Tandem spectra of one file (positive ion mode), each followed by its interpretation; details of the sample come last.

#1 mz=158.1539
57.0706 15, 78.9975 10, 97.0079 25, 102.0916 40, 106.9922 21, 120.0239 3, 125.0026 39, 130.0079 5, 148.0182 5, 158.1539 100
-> C9H20NO+; most likely C9H19NO as [M+H]+. No structure assigned. Elutes at 4.8 min.

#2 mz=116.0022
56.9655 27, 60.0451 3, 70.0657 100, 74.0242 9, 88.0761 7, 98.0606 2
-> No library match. Formula: undetermined. Elutes at 4.9 min.

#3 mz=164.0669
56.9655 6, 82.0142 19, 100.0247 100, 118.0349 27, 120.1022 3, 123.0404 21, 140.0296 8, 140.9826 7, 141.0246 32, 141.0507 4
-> Likely magnesium adduct ion: MgC6H10N3O+. Elutes at 4.7 min.

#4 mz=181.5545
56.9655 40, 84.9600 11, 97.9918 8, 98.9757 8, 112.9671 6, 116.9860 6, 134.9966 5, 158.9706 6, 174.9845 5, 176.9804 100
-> Reads as inorganic or metal-containing ion. Elutes at 4.7 min.

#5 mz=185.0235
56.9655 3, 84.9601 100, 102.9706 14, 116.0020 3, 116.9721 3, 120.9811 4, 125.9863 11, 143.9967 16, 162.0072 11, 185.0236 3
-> Likely calcium adduct ion: CaC5H9N2O3+. Elutes at 4.8 min.

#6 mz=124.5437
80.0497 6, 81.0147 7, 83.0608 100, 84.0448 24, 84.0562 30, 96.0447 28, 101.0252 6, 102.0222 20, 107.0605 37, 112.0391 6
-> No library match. Formula: undetermined. Elutes at 4.7 min.

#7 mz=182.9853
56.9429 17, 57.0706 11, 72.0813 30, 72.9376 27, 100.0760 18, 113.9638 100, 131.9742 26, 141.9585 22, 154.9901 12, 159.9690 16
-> Likely iron adduct ion: FeC5H7N2O2+. Elutes at 4.8 min.

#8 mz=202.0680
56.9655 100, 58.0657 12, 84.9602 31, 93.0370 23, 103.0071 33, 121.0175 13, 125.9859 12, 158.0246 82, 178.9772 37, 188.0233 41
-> Likely calcium adduct ion: CaC6H16N3S+. Elutes at 4.8 min.

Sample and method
Mass spectrometer: Q Exactive Plus
Setting: city: Norman
Method: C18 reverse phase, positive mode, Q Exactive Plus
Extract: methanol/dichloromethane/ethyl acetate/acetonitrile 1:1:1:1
State: OK
Material: backyard soil
Data set: Universtiy of Oklahoma USA soils 2019
Keywords: soil, citizen science
Accession: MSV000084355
